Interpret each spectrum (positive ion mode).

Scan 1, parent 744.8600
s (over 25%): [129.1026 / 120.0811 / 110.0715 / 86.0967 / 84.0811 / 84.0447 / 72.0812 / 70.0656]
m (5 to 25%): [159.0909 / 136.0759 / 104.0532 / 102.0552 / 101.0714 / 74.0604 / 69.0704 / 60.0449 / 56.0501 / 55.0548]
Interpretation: Low-mass fragments fit 136.0759 C8H10NO+, 129.1026 C6H13N2O+, 120.0811 C8H10N+, 110.0715 C5H8N3+, 102.0552 C4H8NO2+, 101.0714 C4H9N2O+, 86.0967 C5H12N+, 84.0811 C5H10N+, 84.0447 C4H6NO+, 74.0604 C3H8NO+, 72.0812 C4H10N+, 70.0656 C4H8N+, 69.0704 C5H9+, 60.0449 C2H6NO+, 56.0501 C3H6N+, 55.0548 C4H7+. Elutes at 5.0 min.

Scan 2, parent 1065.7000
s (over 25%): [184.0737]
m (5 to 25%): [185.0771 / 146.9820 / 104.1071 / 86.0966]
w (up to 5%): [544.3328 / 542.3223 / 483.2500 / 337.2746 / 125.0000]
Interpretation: Low-mass fragments fit 104.1071 C5H14NO+, 86.0966 C5H12N+. Elutes at 5.9 min.

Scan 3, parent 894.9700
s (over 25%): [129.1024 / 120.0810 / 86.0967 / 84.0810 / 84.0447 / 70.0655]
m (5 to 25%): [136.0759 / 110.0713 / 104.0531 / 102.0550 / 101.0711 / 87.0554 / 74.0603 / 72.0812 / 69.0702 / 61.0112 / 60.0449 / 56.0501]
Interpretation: Low-mass fragments fit 136.0759 C8H10NO+, 129.1024 C6H13N2O+, 120.0810 C8H10N+, 110.0713 C5H8N3+, 102.0550 C4H8NO2+, 101.0711 C4H9N2O+, 87.0554 C3H7N2O+, 86.0967 C5H12N+, 84.0810 C5H10N+, 84.0447 C4H6NO+, 74.0603 C3H8NO+, 72.0812 C4H10N+, 70.0655 C4H8N+, 69.0702 C5H9+, 60.0449 C2H6NO+, 56.0501 C3H6N+. Elutes at 4.5 min.

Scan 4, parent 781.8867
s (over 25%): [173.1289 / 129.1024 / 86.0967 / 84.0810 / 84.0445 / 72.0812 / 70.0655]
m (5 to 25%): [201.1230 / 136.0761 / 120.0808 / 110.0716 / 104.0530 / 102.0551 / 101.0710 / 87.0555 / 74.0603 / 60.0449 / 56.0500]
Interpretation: Low-mass fragments fit 173.1289 C8H17N2O2+, 136.0761 C8H10NO+, 129.1024 C6H13N2O+, 120.0808 C8H10N+, 110.0716 C5H8N3+, 102.0551 C4H8NO2+, 101.0710 C4H9N2O+, 87.0555 C3H7N2O+, 86.0967 C5H12N+, 84.0810 C5H10N+, 84.0445 C4H6NO+, 74.0603 C3H8NO+, 72.0812 C4H10N+, 70.0655 C4H8N+, 60.0449 C2H6NO+, 56.0500 C3H6N+. Elutes at 4.1 min.

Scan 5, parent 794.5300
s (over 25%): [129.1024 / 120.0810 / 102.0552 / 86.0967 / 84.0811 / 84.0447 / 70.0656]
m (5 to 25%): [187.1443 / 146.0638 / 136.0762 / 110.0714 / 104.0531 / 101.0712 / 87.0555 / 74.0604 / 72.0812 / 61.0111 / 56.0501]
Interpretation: Low-mass fragments fit 136.0762 C8H10NO+, 129.1024 C6H13N2O+, 120.0810 C8H10N+, 110.0714 C5H8N3+, 102.0552 C4H8NO2+, 101.0712 C4H9N2O+, 87.0555 C3H7N2O+, 86.0967 C5H12N+, 84.0811 C5H10N+, 84.0447 C4H6NO+, 74.0604 C3H8NO+, 72.0812 C4H10N+, 70.0656 C4H8N+, 56.0501 C3H6N+. Elutes at 4.4 min.

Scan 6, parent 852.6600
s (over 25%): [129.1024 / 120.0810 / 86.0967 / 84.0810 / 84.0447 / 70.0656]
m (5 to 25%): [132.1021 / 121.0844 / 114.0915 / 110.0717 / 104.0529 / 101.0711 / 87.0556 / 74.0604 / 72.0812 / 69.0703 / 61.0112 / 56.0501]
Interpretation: Low-mass fragments fit 132.1021 C6H14NO2+, 129.1024 C6H13N2O+, 120.0810 C8H10N+, 114.0915 C6H12NO+, 110.0717 C5H8N3+, 101.0711 C4H9N2O+, 87.0556 C3H7N2O+, 86.0967 C5H12N+, 84.0810 C5H10N+, 84.0447 C4H6NO+, 74.0604 C3H8NO+, 72.0812 C4H10N+, 70.0656 C4H8N+, 69.0703 C5H9+, 56.0501 C3H6N+. Elutes at 4.4 min.

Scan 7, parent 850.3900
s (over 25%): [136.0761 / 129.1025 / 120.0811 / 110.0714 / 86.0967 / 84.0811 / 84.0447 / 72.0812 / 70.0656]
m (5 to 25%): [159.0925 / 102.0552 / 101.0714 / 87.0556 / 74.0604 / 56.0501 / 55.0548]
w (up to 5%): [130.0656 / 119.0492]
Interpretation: Low-mass fragments fit 159.0925 C10H11N2+, 136.0761 C8H10NO+, 129.1025 C6H13N2O+, 120.0811 C8H10N+, 110.0714 C5H8N3+, 102.0552 C4H8NO2+, 101.0714 C4H9N2O+, 87.0556 C3H7N2O+, 86.0967 C5H12N+, 84.0811 C5H10N+, 84.0447 C4H6NO+, 74.0604 C3H8NO+, 72.0812 C4H10N+, 70.0656 C4H8N+, 56.0501 C3H6N+, 55.0548 C4H7+. Elutes at 4.6 min.

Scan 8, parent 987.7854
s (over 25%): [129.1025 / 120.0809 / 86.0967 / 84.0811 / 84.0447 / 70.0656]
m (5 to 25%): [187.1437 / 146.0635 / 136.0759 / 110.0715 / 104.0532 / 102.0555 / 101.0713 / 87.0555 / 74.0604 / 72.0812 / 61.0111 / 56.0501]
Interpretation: Low-mass fragments fit 136.0759 C8H10NO+, 129.1025 C6H13N2O+, 120.0809 C8H10N+, 110.0715 C5H8N3+, 102.0555 C4H8NO2+, 101.0713 C4H9N2O+, 87.0555 C3H7N2O+, 86.0967 C5H12N+, 84.0811 C5H10N+, 84.0447 C4H6NO+, 74.0604 C3H8NO+, 72.0812 C4H10N+, 70.0656 C4H8N+, 56.0501 C3H6N+. Elutes at 4.3 min.

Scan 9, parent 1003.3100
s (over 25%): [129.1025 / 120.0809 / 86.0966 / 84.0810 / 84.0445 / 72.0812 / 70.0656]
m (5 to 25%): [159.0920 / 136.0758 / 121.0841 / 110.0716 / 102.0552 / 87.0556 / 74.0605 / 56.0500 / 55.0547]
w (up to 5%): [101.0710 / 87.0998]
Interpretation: Low-mass fragments fit 159.0920 C10H11N2+, 136.0758 C8H10NO+, 129.1025 C6H13N2O+, 120.0809 C8H10N+, 110.0716 C5H8N3+, 102.0552 C4H8NO2+, 87.0556 C3H7N2O+, 86.0966 C5H12N+, 84.0810 C5H10N+, 84.0445 C4H6NO+, 74.0605 C3H8NO+, 72.0812 C4H10N+, 70.0656 C4H8N+, 56.0500 C3H6N+, 55.0547 C4H7+. Elutes at 4.5 min.

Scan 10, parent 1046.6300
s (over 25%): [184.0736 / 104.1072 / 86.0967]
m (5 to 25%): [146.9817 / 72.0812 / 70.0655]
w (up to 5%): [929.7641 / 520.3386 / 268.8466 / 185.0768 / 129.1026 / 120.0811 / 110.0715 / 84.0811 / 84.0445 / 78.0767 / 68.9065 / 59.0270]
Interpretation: Low-mass fragments fit 104.1072 C5H14NO+, 86.0967 C5H12N+, 72.0812 C4H10N+, 70.0655 C4H8N+. Elutes at 6.0 min.

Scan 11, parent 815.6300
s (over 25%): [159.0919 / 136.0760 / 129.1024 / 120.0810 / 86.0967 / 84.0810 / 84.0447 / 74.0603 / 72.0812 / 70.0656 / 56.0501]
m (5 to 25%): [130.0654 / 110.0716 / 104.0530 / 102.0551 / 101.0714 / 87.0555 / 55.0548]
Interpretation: Low-mass fragments fit 159.0919 C10H11N2+, 136.0760 C8H10NO+, 130.0654 C9H8N+, 129.1024 C6H13N2O+, 120.0810 C8H10N+, 110.0716 C5H8N3+, 102.0551 C4H8NO2+, 101.0714 C4H9N2O+, 87.0555 C3H7N2O+, 86.0967 C5H12N+, 84.0810 C5H10N+, 84.0447 C4H6NO+, 74.0603 C3H8NO+, 72.0812 C4H10N+, 70.0656 C4H8N+, 56.0501 C3H6N+, 55.0548 C4H7+. Elutes at 4.1 min.

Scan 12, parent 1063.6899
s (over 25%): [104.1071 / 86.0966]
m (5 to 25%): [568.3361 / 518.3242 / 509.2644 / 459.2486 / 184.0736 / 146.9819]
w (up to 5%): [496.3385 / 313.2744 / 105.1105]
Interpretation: Low-mass fragments fit 104.1071 C5H14NO+, 86.0966 C5H12N+. Elutes at 6.2 min.

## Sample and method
Sample origin: Mus musculus
Acquired on: Q Exactive
This injection: extract: methanol-water (1:1); material: duodenum; method: reverse phase C18, positive ESI, Q Exactive
Title: ABX 3D Mouse Plates 1-16
MassIVE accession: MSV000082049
